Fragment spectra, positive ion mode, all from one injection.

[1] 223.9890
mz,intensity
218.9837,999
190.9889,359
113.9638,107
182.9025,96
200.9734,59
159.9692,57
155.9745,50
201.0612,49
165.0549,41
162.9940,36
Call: Reads as inorganic or metal-containing ion. Estimated probability 0.80. Observed at 0.8 min.

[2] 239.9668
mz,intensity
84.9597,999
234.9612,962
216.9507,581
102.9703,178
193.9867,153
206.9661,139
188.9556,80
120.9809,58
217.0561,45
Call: Reads as inorganic or metal-containing ion. Estimated probability 0.80. Observed at 0.8 min.

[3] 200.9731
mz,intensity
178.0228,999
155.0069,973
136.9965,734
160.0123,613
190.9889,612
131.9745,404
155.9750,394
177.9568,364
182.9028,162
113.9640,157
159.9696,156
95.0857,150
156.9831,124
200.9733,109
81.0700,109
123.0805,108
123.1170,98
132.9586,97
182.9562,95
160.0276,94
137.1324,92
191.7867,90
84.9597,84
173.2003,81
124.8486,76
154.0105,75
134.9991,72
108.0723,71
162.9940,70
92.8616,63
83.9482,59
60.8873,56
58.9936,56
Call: Reads as inorganic or metal-containing ion. A better scan would help confirm this. Estimated probability 0.76. Observed at 0.8 min.

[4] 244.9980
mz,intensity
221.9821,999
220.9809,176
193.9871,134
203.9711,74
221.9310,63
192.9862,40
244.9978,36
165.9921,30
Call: Reads as inorganic or metal-containing ion. Estimated probability 0.80. Observed at 0.8 min.

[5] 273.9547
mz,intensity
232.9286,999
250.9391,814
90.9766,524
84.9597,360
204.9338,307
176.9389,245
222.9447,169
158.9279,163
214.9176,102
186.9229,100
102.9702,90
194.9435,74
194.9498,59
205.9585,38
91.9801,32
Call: Reads as inorganic or metal-containing ion. Estimated probability 0.80. Observed at 0.9 min.

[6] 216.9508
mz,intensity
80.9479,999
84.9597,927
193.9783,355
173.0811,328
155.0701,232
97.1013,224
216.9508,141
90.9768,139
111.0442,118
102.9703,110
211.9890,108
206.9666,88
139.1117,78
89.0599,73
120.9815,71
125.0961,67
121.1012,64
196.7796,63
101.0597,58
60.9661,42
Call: Reads as inorganic or metal-containing ion. Estimated probability 0.80. Observed at 0.9 min.

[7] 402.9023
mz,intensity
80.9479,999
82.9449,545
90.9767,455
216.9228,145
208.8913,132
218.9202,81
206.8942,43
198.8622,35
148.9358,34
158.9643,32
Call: Reads as inorganic or metal-containing ion. Estimated probability 0.80. Observed at 0.9 min.

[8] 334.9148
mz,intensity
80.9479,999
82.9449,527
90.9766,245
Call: Reads as inorganic or metal-containing ion. Estimated probability 0.80. Observed at 0.9 min.

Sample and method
Listed for the study as a whole: Synechococcus, environmental samples
Instrument: Q Exactive
Preparation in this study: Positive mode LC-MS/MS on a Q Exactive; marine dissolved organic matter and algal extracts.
Run details: method: positive mode MS/MS, Q Exactive
Dataset: DOM Interlab-LCMS 2021 - lab22
Tags: interlab study, DOM
